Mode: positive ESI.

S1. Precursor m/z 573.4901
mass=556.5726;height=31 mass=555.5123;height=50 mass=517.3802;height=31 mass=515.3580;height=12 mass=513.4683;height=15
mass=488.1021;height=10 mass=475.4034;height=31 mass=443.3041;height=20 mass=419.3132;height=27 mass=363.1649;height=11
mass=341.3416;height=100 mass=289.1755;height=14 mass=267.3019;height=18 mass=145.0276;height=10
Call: Best ion formula, uncertain: C37H65O4+. A better scan would help confirm this. Much of the strong signal is not assigned to this ion. Observed at 2570 s.

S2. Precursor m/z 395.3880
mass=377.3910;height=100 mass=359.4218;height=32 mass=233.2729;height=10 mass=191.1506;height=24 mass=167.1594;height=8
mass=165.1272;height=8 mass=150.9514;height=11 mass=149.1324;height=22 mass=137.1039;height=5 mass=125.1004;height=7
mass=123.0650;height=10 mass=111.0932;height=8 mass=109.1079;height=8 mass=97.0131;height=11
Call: Composition C26H51O2+; not identified further. A better scan would help confirm this. Much of the strong signal is not assigned to this ion. Observed at 2574 s.

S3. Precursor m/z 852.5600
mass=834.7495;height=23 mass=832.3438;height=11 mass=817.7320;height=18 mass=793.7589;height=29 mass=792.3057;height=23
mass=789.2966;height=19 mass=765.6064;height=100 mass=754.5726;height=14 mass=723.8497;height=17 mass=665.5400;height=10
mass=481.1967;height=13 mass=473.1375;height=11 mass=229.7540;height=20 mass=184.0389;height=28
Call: Best ion formula, uncertain: C43H83NO13P+. Another ion of the same compound would help confirm this. Much of the strong signal is not assigned to this ion. Observed at 2575 s.

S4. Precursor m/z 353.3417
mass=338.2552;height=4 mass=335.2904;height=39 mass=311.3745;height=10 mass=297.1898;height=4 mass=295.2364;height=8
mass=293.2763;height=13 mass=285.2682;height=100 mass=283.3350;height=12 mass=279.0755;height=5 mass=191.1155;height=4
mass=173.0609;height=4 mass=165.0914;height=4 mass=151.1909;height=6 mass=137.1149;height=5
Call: Composition C23H45O2+; not identified further. A better scan would help confirm this. Much of the strong signal is not assigned to this ion. Observed at 2578 s.

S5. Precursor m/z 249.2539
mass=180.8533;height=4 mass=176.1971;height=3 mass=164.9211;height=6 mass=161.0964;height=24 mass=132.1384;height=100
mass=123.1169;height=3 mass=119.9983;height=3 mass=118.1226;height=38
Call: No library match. No formula scored well. Low-mass fragments fit 132.1384 C7H18NO+, 118.1226 C6H16NO+. Observed at 2587 s.

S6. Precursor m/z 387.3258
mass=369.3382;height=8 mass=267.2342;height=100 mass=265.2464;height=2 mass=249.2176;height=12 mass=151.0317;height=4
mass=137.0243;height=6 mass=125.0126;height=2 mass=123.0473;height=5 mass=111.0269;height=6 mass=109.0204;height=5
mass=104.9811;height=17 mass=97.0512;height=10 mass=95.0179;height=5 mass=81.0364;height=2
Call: Composition C26H43O2+; not identified further. A better scan would help confirm this. Observed at 2593 s.

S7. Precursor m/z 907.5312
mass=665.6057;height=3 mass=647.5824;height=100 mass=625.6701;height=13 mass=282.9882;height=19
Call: Composition C47H81NaO13P+; not identified further. A better scan would help confirm this. Observed at 2594 s.

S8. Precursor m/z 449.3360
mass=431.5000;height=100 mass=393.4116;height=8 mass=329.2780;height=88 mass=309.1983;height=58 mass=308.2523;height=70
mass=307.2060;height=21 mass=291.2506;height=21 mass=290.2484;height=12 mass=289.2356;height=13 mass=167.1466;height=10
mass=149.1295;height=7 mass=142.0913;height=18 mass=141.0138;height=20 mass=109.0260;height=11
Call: Best ion formula, uncertain: C26H45N2O4+. A better scan would help confirm this. Much of the strong signal is not assigned to this ion. Observed at 2596 s.

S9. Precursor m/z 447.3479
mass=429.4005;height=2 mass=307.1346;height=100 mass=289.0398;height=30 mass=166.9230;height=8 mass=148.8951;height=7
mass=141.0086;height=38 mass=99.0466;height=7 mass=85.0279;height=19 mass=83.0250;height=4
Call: Best ion formula, uncertain: C28H47O4+. A better scan would help confirm this. Much of the strong signal is not assigned to this ion. Observed at 2599 s.

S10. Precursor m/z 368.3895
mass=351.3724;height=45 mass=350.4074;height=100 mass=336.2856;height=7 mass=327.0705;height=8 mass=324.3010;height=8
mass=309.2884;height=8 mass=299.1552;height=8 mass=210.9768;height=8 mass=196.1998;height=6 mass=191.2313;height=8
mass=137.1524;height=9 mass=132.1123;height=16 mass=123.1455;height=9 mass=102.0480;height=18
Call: Best ion formula, uncertain: C24H50NO+. A better scan would help confirm this. Much of the strong signal is not assigned to this ion. Observed at 2603 s.

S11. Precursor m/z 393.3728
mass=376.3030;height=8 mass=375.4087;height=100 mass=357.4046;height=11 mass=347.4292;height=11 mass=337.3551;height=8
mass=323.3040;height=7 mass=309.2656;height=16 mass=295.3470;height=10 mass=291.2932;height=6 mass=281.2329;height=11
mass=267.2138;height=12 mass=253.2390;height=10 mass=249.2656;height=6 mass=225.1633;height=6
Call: Best ion formula, uncertain: C26H49O2+. A better scan would help confirm this. Much of the strong signal is not assigned to this ion. Observed at 2613 s.

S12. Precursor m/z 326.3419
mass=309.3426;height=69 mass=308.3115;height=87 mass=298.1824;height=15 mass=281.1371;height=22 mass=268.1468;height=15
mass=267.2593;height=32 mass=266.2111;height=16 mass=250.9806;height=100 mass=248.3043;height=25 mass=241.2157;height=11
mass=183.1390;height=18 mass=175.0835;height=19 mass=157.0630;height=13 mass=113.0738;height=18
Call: Best ion formula, uncertain: C21H44NO+. A better scan would help confirm this. Much of the strong signal is not assigned to this ion. Observed at 2618 s.

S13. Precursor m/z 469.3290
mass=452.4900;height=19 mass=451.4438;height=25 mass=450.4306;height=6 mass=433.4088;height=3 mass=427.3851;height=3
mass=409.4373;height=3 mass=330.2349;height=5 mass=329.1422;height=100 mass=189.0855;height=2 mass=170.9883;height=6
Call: Best ion formula, uncertain: C28H46NaO4+. A better scan would help confirm this. Much of the strong signal is not assigned to this ion. Observed at 2626 s.

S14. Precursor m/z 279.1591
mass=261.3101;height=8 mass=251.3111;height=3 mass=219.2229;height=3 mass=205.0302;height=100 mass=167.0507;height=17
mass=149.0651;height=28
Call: Composition C16H23O4+; not identified further. A better scan would help confirm this. Much of the strong signal is not assigned to this ion. Observed at 2628 s.

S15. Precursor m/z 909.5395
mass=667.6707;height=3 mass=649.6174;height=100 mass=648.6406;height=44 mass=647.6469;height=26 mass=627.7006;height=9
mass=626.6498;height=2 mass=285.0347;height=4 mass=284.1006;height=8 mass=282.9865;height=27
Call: Best ion formula, uncertain: C47H81NaO13P+. The selected precursor is its M+2 isotope peak. Observed at 2632 s.

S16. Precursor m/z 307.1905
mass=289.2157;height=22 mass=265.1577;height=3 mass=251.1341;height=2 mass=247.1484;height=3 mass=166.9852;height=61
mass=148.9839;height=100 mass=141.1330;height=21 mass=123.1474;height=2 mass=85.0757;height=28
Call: Composition C18H27O4+; not identified further. A better scan would help confirm this. Much of the strong signal is not assigned to this ion. Observed at 2641 s.

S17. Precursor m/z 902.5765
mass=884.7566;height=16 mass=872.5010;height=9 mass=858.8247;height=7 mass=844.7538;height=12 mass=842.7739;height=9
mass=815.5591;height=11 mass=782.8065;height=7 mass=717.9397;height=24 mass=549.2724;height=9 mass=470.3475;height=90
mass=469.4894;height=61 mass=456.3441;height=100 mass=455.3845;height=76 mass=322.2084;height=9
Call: Best ion formula, uncertain: C47H85NO13P+. Another ion of the same compound would help confirm this. Estimated probability 0.86. Observed at 2644 s.
Peak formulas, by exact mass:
  456.3441 C22H51NO6P+
  470.3475 C26H48NO6+

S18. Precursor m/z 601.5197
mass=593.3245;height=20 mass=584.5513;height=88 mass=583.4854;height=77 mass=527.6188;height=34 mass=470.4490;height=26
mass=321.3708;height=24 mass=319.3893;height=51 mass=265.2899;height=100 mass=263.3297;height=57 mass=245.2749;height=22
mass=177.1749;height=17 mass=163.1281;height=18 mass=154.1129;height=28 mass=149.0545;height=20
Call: Best ion formula, uncertain: C39H69O4+. A better scan would help confirm this. Much of the strong signal is not assigned to this ion. Observed at 2646 s.

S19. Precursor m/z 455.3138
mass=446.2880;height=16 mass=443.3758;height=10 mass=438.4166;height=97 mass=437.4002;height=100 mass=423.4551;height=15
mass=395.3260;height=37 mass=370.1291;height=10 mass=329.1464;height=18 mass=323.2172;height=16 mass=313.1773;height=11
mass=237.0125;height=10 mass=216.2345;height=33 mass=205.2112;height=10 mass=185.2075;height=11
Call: Best ion formula, uncertain: C27H44NaO4+. A better scan would help confirm this. Much of the strong signal is not assigned to this ion. Observed at 2650 s.

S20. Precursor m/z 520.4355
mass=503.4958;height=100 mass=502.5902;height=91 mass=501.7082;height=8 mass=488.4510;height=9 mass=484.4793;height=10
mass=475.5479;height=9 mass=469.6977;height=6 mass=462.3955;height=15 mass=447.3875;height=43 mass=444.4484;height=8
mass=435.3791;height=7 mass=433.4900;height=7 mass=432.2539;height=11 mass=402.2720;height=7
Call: Best ion formula, uncertain: C32H58NO4+. A better scan would help confirm this. Much of the strong signal is not assigned to this ion. Observed at 2656 s.

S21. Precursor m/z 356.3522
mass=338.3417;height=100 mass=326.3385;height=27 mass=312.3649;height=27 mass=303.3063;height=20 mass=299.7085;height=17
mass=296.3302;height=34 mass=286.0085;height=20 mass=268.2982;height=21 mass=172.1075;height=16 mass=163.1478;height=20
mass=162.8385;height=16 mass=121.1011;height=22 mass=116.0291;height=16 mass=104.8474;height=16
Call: Composition C22H46NO2+; not identified further. Observed at 2656 s.

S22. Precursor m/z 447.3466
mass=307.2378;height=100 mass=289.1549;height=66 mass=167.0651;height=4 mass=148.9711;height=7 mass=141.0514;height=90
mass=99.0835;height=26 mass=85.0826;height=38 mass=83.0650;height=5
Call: Best ion formula, uncertain: C28H47O4+. A better scan would help confirm this. Much of the strong signal is not assigned to this ion. Observed at 2660 s.

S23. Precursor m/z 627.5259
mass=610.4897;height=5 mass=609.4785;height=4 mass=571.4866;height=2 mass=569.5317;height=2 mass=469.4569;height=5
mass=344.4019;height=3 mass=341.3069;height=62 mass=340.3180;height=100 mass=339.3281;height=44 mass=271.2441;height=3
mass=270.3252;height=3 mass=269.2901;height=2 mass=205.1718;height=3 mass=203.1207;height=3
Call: Best ion formula, uncertain: C41H69O4+. The selected precursor is its M+2 isotope peak. Observed at 2664 s.

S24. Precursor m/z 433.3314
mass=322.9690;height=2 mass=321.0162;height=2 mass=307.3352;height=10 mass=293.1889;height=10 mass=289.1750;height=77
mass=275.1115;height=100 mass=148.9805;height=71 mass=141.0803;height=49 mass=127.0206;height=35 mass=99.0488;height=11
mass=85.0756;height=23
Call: Best ion formula, uncertain: C27H45O4+. A better scan would help confirm this. Much of the strong signal is not assigned to this ion. Observed at 2670 s.

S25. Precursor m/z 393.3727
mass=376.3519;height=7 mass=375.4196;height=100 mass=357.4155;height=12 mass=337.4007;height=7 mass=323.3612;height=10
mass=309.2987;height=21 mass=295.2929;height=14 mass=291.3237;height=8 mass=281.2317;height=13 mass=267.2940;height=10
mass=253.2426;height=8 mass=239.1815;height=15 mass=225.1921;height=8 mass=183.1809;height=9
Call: Best ion formula, uncertain: C26H49O2+. A better scan would help confirm this. Much of the strong signal is not assigned to this ion. Observed at 2671 s.

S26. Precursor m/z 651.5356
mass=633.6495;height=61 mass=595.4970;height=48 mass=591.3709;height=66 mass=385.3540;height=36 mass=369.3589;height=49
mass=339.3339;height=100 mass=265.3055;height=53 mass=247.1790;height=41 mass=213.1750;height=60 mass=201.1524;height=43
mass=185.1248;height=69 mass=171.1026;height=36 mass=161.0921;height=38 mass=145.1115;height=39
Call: Best ion formula, uncertain: C43H71O4+. A better scan would help confirm this. Much of the strong signal is not assigned to this ion. Observed at 2673 s.

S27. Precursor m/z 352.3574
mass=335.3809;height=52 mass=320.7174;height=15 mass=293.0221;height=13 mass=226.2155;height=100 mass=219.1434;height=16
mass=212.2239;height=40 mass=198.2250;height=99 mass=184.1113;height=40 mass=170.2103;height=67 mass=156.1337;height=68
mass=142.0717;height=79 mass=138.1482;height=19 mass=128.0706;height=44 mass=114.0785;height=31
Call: Best ion formula, uncertain: C23H46NO+. Much of the strong signal is not assigned to this ion. Observed at 2686 s.

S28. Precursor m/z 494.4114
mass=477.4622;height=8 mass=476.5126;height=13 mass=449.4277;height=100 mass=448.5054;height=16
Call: Best ion formula, uncertain: C30H54NO4+. The selected precursor is its M+2 isotope peak. Observed at 2687 s.

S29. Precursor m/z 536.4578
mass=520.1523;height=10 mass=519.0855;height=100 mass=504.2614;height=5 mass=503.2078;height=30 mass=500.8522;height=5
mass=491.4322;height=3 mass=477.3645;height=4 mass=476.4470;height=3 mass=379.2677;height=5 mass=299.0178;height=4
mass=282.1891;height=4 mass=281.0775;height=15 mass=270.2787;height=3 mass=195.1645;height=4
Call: Reads as siloxane background ion. A better scan would help confirm this. Estimated probability 0.93. Observed at 2692 s.

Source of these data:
Species: Homo sapiens
Mass spectrometer: LTQ Orbitrap Velos
Preparation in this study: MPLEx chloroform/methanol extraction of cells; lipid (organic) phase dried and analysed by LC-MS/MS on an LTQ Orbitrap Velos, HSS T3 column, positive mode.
Run details: treatment: icMERS-CoV infection; material: primary lung fibroblasts; time: 0 h; method: lipidomics LC-MS/MS, positive mode, HSS T3, LTQ Orbitrap Velos
Project: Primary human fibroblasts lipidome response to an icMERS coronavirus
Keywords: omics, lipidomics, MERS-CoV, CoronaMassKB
